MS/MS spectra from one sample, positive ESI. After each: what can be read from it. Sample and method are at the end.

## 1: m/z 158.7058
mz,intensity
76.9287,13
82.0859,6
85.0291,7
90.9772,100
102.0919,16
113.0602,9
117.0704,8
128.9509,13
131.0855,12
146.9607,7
Reads as inorganic or metal-containing ion. Eluted at 9.6 min.

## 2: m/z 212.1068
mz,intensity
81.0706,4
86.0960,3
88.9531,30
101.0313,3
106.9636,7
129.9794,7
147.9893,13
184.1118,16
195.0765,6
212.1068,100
Tentative composition C14H14NO+. May be an in-source fragment. Eluted at 9.5 min.

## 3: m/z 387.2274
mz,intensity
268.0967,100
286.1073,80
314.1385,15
Candidate ion formulas, none certain: C22H31N2O4+ (score 0.21, explains 51%). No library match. Eluted at 9.5 min.

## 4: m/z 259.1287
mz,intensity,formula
84.0813,2,C5H10N+
84.9603,5,
85.9062,2,
86.0970,22,C5H12N+
117.9575,2,
124.0864,2,
129.1024,5,C6H13N2O+
142.0322,3,
146.1177,8,C7H16NO2+
155.9749,8,
156.9751,3,
184.0848,12,C8H12N2O3+•
185.0929,3,C8H13N2O3+ loss of C3H6O2
185.1324,3,
194.9736,9,
199.1081,2,C9H15N2O3+ loss of C2H4O2
213.0877,6,C9H13N2O4+ loss of C2H6O
223.1073,3,C11H15N2O3+ loss of 2 H2O
235.9227,4,
235.9605,4,
244.1053,21,C10H16N2O5+•
253.9332,3,
259.1292,100,C11H19N2O5+ precursor
Ion C11H19N2O5+, likely [M+H]+ of C11H18N2O5; structure open. Eluted at 13.1 min.

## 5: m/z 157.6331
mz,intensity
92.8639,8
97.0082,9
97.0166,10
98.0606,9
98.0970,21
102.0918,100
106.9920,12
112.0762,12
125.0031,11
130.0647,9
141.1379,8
No confident formula. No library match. Eluted at 9.6 min.

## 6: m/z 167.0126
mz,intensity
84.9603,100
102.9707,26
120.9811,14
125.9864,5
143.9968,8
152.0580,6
Reads as inorganic or metal-containing ion. Eluted at 9.7 min.

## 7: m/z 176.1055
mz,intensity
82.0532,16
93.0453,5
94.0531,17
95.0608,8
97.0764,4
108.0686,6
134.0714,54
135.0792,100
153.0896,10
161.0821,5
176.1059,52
By mass alone: 134.0714 C7H8N3+. No confident formula. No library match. Eluted at 12.0 min.

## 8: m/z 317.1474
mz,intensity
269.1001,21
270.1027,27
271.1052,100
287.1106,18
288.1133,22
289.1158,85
Precursor loses C2H4 to 289.1158, C2H6O to 271.1052. No confident formula. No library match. Eluted at 9.5 min.

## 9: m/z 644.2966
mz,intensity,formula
268.0965,100,C16H14NO3+
286.1070,75,C16H16NO4+
314.1383,33,C18H20NO4+
[2M+NH4]+ of C18H19NO4; best candidate, uncertain: Coumarin 314, CCOC(=O)c1cc2cc3c4c(c2oc1=O)CCCN4CCC3. Another ion of the same compound would help confirm this. Eluted at 9.5 min.

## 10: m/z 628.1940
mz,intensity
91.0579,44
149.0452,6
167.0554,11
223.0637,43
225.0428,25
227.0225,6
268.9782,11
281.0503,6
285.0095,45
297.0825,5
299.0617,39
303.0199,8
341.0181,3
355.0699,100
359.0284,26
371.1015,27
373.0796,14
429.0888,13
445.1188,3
Reads as siloxane background ion. Eluted at 11.4 min.

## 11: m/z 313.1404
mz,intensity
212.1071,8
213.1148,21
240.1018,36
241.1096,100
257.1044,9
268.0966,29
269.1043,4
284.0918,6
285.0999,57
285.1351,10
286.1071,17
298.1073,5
Reads as metal adduct ion. Eluted at 9.5 min.

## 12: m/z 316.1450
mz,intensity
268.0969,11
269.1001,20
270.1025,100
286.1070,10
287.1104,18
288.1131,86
Precursor loses C2H4 to 288.1131, C2H6O to 270.1025. Candidate ion formulas, none certain: C20H18N3O+ (score 0.15, explains 54%). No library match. Eluted at 9.8 min.

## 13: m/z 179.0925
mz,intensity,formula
81.0454,5,C4H5N2+ loss of C4H6N2O
95.0609,22,C5H7N2+ loss of C3H4N2O
96.0562,6,C4H6N3+ loss of C4H5NO
97.0402,4,C4H5N2O+ loss of C4H6N2
110.0716,6,C5H8N3+ loss of C3H3NO
120.0558,6,C6H6N3+ loss of C2H5NO
122.0717,3,
124.0870,4,C6H10N3+ loss of C2HNO
136.0870,4,
137.0823,100,C6H9N4+ loss of C2H2O
138.0666,3,
138.1026,4,
161.0822,5,C8H9N4+ loss of H2O
179.0929,23,C8H11N4O+ precursor
Ion C8H11N4O+, likely [M+H]+ of C8H10N4O; structure open. Eluted at 11.7 min.
Possible structures for C8H10N4O [M+H]+ (probability): N-[(Z)-1-pyrazin-2-ylethylideneamino]acetamide, CC(=O)NN=C(C)c1cnccn1, p=0.11; not listed, p=0.89

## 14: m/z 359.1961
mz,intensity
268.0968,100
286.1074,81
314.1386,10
Tentative composition C20H27N2O4+. Much of the strong signal is not assigned to this ion. Eluted at 9.6 min.

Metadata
Acquired on: Q Exactive
Method: positive mode
Run type: pooled QC
Data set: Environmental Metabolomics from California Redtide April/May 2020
Tags: DOM, Environmental Metabolomics, Red Tide, Bloom
